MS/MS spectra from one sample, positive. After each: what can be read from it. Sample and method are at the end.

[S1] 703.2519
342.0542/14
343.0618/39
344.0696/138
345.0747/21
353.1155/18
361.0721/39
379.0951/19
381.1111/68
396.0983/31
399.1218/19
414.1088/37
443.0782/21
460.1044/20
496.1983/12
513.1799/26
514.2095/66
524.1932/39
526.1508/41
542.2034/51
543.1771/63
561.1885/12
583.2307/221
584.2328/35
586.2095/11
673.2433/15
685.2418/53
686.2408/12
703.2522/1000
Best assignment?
Mass differences fit H2O to 685.2418. Candidate ion formulas, none certain: C34H40FN2O13+ (score 0.80, explains 100%). The first would be C34H39FN2O13 as [M+H]+. Under C34H40FN2O13+: main product ions: 685.2418 C34H38FN2O12+, 673.2433 C33H38FN2O12+, 561.1885 C27H30FN2O10+, 543.1771 C27H28FN2O9+, 526.1508 C27H25FNO9+, 460.1044 C22H19FNO9+, 443.0782 C22H16FO9+. It comes off at 4.2 min.

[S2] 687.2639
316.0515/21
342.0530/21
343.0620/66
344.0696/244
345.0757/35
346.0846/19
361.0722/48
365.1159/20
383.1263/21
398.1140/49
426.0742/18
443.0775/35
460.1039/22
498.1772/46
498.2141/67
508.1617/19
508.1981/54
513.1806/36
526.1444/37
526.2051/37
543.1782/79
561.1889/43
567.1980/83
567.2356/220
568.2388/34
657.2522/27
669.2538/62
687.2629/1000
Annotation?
Mass differences fit H2O to 669.2538, CH2O to 657.2522. It comes off at 4.2 min.

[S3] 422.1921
102.0914/33
119.1180/25
121.0285/33
131.1180/37
162.0551/130 C9H8NO2+
170.1288/22
171.1129/20
188.1395/90 C8H18N3O2+
190.0499/20
273.1235/55 C15H17N2O3+ loss of C5H11NO4
290.1500/23
308.1606/1000 C15H22N3O4+ loss of C5H6O3
309.1641/96
404.1820/274 C20H26N3O6+ loss of H2O
405.1852/35
422.1924/217 C20H28N3O7+ (precursor)
Identity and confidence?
Likely formula C20H27N3O7 ([M+H]+, ion C20H28N3O7+). (p = 0.84). It comes off at 4.3 min.

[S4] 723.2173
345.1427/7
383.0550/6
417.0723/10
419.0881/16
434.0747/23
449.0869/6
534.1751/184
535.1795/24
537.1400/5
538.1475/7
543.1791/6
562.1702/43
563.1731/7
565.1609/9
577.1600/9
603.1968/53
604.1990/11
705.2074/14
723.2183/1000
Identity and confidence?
Candidate ion formulas, none certain: C39H35N2O12+ (score 0.24, explains 100%). It comes off at 4.3 min.

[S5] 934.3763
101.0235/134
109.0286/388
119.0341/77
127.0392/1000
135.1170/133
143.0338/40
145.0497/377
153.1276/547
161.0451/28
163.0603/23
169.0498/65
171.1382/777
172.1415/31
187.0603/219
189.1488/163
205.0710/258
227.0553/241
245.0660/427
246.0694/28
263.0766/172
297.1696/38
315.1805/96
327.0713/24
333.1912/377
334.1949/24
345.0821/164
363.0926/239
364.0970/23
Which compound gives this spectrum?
Fragments with one fitting formula: 171.1382 C10H19O2+, 153.1276 C10H17O+, 135.1170 C10H15+, 127.0392 C6H7O3+, 109.0286 C6H5O2+, 101.0235 C4H5O3+. It comes off at 4.4 min.

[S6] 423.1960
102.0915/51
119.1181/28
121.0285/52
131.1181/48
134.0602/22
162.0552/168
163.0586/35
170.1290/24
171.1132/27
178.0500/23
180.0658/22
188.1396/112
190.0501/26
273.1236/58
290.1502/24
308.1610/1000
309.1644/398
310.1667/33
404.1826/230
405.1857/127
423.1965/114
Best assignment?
Mass differences fit H2O to 405.1857. Fragments with one fitting formula: 102.0915 C5H12NO+. It comes off at 4.4 min.

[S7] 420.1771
102.0915/11 C5H12NO+
121.0285/43 C7H5O2+
134.0600/5 C8H8NO+
138.0915/7 C8H12NO+
152.1073/7 C9H14NO+
162.0552/57 C9H8NO2+
178.0500/10 C9H8NO3+
180.0658/35 C9H10NO3+
188.1395/9 C8H18N3O2+
189.0660/8 C10H9N2O2+
190.0502/6 C10H8NO3+
214.1077/28 C10H16NO4+
231.1343/39 C10H19N2O4+ loss of C10H7NO3
241.1184/10 C11H17N2O4+ loss of C9H9NO3
243.1343/44 C11H19N2O4+ loss of C9H7NO3
256.1661/8 C12H22N3O3+ loss of C8H4O4
273.1235/13 C15H17N2O3+ loss of C5H9NO4
275.1394/16 C15H19N2O3+ loss of C5H7NO4
300.1559/23 C13H22N3O5+ loss of C7H4O2
308.1608/117 C15H22N3O4+ loss of C5H4O3
309.1643/12
361.1401/7 C18H21N2O6+ loss of C2H5NO
385.1644/5
390.1664/12 C19H24N3O6+ loss of CH2O
402.1666/82 C20H24N3O6+ loss of H2O
402.2014/8
403.1699/10
420.1772/1000 C20H26N3O7+ (precursor)
Which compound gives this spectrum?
Tentative composition C20H26N3O7+. (p = 0.57). It comes off at 4.4 min.

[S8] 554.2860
109.1014/25
115.0756/25
132.0808/32
133.1014/26
136.0758/24
151.1121/24
159.0919/275 C10H11N2+
160.0760/35
169.1224/37
182.0812/24
185.0711/34
186.1493/72 C10H20NO2+
187.0869/225 C11H11N2O+
201.1025/27
229.0977/62 C13H13N2O2+
244.1554/22
327.2073/184 C20H27N2O2+
345.1957/22
345.2178/1000 C20H29N2O3+
345.2397/28
346.2213/108
355.2022/68 C21H27N2O3+ loss of C9H13NO4
373.2126/170 C21H29N2O4+ loss of C9H11NO3
374.2158/40
509.0859/35
What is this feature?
Tentative composition C30H40N3O7+. (p = 0.54). It comes off at 4.4 min.

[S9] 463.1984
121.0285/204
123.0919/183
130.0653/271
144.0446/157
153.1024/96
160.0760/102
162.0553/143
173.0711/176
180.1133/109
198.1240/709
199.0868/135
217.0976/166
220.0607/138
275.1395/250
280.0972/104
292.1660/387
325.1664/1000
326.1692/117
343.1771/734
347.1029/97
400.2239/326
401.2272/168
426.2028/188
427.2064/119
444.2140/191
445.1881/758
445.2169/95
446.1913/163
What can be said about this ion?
Mass differences fit H2O to 445.1881. Fragments with one fitting formula: 153.1024 C8H13N2O+, 130.0653 C9H8N+, 123.0919 C7H11N2+. Commonly read as 130.0653 (indole methylene), though other structures fit. Candidate ion formulas, none certain: C25H27N4O5+ (score 0.27, explains 79%). It comes off at 4.4 min.

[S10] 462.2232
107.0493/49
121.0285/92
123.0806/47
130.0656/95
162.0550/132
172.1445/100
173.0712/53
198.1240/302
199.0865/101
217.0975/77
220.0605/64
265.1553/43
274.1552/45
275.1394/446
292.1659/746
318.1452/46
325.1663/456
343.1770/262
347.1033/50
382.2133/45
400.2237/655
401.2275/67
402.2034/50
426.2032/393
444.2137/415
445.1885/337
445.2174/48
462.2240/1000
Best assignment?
Mass differences fit H2O to 444.2137, 2 H2O to 426.2032. Candidate ion formulas, none certain: C23H32N3O7+ (score 0.84, explains 88%). The first would be C23H31N3O7 as [M+H]+. Under C23H32N3O7+: main product ions: 444.2137 C23H30N3O6+, 426.2032 C23H28N3O5+, 402.2034 C21H28N3O5+, 400.2237 C22H30N3O4+, 382.2133 C22H28N3O3+, 325.1663 C17H25O6+, 318.1452 C16H20N3O4+, 292.1659 C15H22N3O3+, 275.1394 C15H19N2O3+, 274.1552 C15H20N3O2+, 265.1553 C14H21N2O3+, 220.0605 C11H10NO4+, 217.0975 C12H13N2O2+, 199.0865 C12H11N2O+, 198.1240 C9H16N3O2+, 173.0712 C10H9N2O+, 172.1445 C8H18N3O+, 162.0550 C9H8NO2+, 130.0656 C9H8N+, 123.0806 C8H11O+, 121.0285 C7H5O2+, 107.0493 C7H7O+. It comes off at 4.5 min.

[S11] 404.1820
114.0915/73 C6H12NO+
121.0286/123 C7H5O2+
154.1227/83 C9H16NO+
155.1180/61 C8H15N2O+
162.0553/166 C9H8NO2+
171.1494/62 C9H19N2O+
172.1445/165 C8H18N3O+
178.0502/127 C9H8NO3+
180.0658/99 C9H10NO3+
180.1021/46 C10H14NO2+
181.1338/89 C10H17N2O+
183.1493/91 C10H19N2O+
189.0659/51 C10H9N2O2+
197.1288/48 C10H17N2O2+
240.1708/82 C12H22N3O2+ loss of C8H4O4
266.1503/48 C13H20N3O3+ loss of C7H6O3
274.1552/120 C15H20N3O2+ loss of C5H6O4
275.1394/584 C15H19N2O3+ loss of C5H7NO3
276.1429/44
292.1659/949 C15H22N3O3+ loss of C5H4O3
293.1701/70
342.1817/174 C19H24N3O3+ loss of CH2O3
360.1923/1000 C19H26N3O4+ loss of CO2
361.1953/130
368.1617/48 C20H22N3O4+ loss of 2 H2O
386.1717/502 C20H24N3O5+ loss of H2O
387.1750/78
404.1820/753 C20H26N3O6+ (precursor)
Identity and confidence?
Likely formula C20H25N3O6 ([M+H]+, ion C20H26N3O6+). (p = 0.82). It comes off at 4.5 min.

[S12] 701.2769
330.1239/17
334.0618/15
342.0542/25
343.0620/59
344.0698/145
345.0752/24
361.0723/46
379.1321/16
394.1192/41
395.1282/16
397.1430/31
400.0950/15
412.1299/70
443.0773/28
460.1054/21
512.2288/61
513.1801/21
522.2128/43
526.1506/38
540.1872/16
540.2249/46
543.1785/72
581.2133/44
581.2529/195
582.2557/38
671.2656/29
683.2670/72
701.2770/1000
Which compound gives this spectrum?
Mass differences fit H2O to 683.2670, CH2O to 671.2656. Candidate ion formulas, none certain: C31H45N2O16+ (score 0.32, explains 96%). It comes off at 4.5 min.

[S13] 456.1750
123.0419/5
192.1110/8
209.0780/6
279.1324/6
282.1211/15 C14H17N3NaO2+ loss of C7H10O5
300.1325/22 C14H19N3NaO3+ loss of C7H8O4
302.1506/9
312.1324/104 C15H19N3NaO3+ loss of C6H8O4
313.1371/13
314.1480/10
330.1431/268
331.1463/31
336.1234/6
336.1537/98
337.1572/8
426.1351/23
426.1636/176 C20H25N3NaO6+ loss of CH2O
427.1675/24
438.1638/12 C21H25N3NaO6+ loss of H2O
456.1750/1000 C21H27N3NaO7+ (precursor)
Annotation?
Tentative composition C21H27N3NaO7+. Another ion of the same compound would help confirm this. (p = 0.71). It comes off at 4.5 min.

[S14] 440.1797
100.0949/8
107.0492/26 C7H7O+
121.0286/31 C7H5O2+
168.1134/9
176.0709/46 C10H10NO2+
177.0742/11
204.0658/37 C11H10NO3+
205.0695/9
222.0765/36 C11H12NO4+
223.0800/10
261.1213/7
263.1373/20 C12H20N2NaO3+ loss of C9H7NO3
284.1372/9
288.1347/8
302.1504/107
303.1537/44
314.1481/54 C15H21N3NaO3+ loss of C6H6O3
315.1513/22
320.1587/140
321.1621/41
410.1694/312 C20H25N3NaO5+ loss of CH2O
411.1727/151
412.1751/12
422.1687/13 C21H25N3NaO5+ loss of H2O
440.1801/1000 C21H27N3NaO6+ (precursor)
Annotation?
Tentative composition C21H27N3NaO6+. (p = 0.54). It comes off at 4.5 min.

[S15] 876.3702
101.0234/80 C4H5O3+
109.0286/637 C6H5O2+
119.0341/69 C4H7O4+
127.0392/1000 C6H7O3+
128.0424/33
135.1170/134 C10H15+
145.0497/201 C6H9O4+
153.1277/570 C10H17O+
154.1310/25
155.1432/30
169.0498/131 C8H9O4+
171.1382/816 C10H19O2+
172.1414/31
187.0604/472 C8H11O5+
188.0635/23
189.1489/142 C10H21O3+
205.0709/76 C8H13O6+
229.0711/190 C10H13O6+
245.0658/41 C10H13O7+
247.0817/284 C10H15O7+
263.0763/83 C10H15O8+
297.1699/37
315.1801/84 C16H27O6+
317.1966/31
333.1911/250 C16H29O7+
334.1945/28
440.1803/25
What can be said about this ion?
Likely formula C36H58O23 ([M+NH4]+, ion C36H62NO23+). (p = 0.86). It comes off at 4.5 min.

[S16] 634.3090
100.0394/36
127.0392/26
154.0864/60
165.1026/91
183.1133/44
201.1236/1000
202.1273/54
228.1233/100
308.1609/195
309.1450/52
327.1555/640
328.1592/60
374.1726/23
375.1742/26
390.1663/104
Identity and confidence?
Fragments with one fitting formula: 165.1026 C9H13N2O+, 154.0864 C8H12NO2+. It comes off at 4.6 min.

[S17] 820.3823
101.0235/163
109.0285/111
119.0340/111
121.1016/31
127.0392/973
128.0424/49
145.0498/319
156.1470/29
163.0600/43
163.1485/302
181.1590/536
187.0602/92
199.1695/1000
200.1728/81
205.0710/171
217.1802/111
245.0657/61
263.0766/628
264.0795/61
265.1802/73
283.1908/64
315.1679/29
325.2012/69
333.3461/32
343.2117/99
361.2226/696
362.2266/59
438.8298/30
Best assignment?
Fragments with one fitting formula: 163.1485 C12H19+, 127.0392 C6H7O3+, 109.0285 C6H5O2+, 101.0235 C4H5O3+. It comes off at 4.6 min.

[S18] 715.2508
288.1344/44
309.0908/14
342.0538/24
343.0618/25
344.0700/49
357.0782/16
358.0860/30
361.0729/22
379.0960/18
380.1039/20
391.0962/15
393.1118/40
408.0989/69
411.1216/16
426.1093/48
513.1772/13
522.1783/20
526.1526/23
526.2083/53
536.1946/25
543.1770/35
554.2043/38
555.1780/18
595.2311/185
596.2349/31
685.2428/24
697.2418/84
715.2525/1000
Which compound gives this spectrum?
Mass differences fit H2O to 697.2418, CH2O to 685.2428. Candidate ion formulas, none certain: C38H39N2O12+ (score 0.23, explains 100%). It comes off at 4.6 min.

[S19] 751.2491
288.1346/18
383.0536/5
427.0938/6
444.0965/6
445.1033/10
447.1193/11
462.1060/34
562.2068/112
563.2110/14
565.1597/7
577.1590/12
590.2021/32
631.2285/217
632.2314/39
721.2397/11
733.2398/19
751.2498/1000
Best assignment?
Candidate ion formulas, none certain: C41H39N2O12+ (score 0.33, explains 100%). It comes off at 4.7 min.

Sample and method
Organism: Streptomyces sp.
MS platform: Q Exactive
Preparation in this study: Strains grown 14 days at 28 C on solid ISP-2 in 96-deep-well plates, extracted with methanol by sonication, dried, redissolved in 50% methanol. Kinetex C18 UHPLC, Q Exactive, positive mode DDA.
Extract: methanol
Medium: ISP-2 agar
Method: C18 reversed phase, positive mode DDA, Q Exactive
Material: culture extract
Time: 14 days
Study: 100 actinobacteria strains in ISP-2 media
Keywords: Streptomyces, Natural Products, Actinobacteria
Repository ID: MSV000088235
